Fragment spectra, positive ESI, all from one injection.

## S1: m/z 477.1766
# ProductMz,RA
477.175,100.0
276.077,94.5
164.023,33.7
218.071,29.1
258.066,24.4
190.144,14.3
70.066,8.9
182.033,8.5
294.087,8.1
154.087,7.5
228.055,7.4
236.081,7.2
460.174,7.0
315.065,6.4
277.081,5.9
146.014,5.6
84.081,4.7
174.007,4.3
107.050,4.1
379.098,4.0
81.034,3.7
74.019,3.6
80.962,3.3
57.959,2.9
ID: Ion formula probably C23H26N4NaO6+. This ion alone may not settle the call. Elutes at 160 s.
Assigned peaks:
  m/z 477.175 C23H26N4NaO6+ precursor
  m/z 315.065 C18H12NaO4+
  m/z 294.087 C14H13N3NaO3+
  m/z 276.077 C14H11N3NaO2+
  m/z 258.066 C14H9N3NaO+
  m/z 236.081 C12H11N3NaO+
  m/z 228.055 C13H7N3Na+
  m/z 190.144 C9H20NO3+
  m/z 182.033 C8H5N3NaO+
  m/z 154.087 C8H12NO2+
  m/z 107.050 C7H7O+
  m/z 84.081 C5H10N+
  m/z 70.066 C4H8N+

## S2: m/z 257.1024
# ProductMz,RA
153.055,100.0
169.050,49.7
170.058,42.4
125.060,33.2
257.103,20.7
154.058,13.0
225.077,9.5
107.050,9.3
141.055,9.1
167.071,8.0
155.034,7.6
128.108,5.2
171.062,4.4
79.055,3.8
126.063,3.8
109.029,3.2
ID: C12H17O6+; most likely C12H16O6 as [M+H]+. No structure assigned. Elutes at 161 s.
Assigned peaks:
  m/z 257.103 C12H17O6+ precursor
  m/z 225.077 C11H13O5+ (CH4O lost)
  m/z 170.058 C8H10O4+•
  m/z 169.050 C8H9O4+ (C4H8O2 lost)
  m/z 167.071 C9H11O3+ (C3H6O3 lost)
  m/z 155.034 C7H7O4+
  m/z 153.055 C8H9O3+
  m/z 141.055 C7H9O3+
  m/z 125.060 C7H9O2+
  m/z 107.050 C7H7O+

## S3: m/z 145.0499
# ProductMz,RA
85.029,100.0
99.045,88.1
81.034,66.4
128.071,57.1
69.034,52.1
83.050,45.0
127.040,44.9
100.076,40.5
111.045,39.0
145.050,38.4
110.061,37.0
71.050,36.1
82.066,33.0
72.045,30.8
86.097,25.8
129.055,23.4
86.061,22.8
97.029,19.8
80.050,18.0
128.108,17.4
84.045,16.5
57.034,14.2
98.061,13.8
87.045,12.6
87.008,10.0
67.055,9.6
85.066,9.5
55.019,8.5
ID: Losses from the precursor: H2O to 127.040, CH2O2 to 99.045, C2H4O2 to 85.029, CH2O2 + H2O to 81.034. Low-mass fragments fit 129.055 C6H9O3+, 127.040 C6H7O3+, 111.045 C6H7O2+, 110.061 C6H8NO+, 99.045 C5H7O2+, 97.029 C5H5O2+, 87.045 C4H7O2+, 87.008 C3H3O3+, 85.066 C5H9O+, 85.029 C4H5O2+, 84.045 C4H6NO+, 83.050 C5H7O+, 82.066 C5H8N+, 81.034 C5H5O+, 80.050 C5H6N+, 72.045 C3H6NO+, 71.050 C4H7O+. Often a marker: 84.045 (glutamate or glutamine fragment); isomers are possible. Elutes at 161 s.

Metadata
Sample origin: Cyrtopodium glutiniferum
Mass spectrometer: Q Exactive Plus
Preparation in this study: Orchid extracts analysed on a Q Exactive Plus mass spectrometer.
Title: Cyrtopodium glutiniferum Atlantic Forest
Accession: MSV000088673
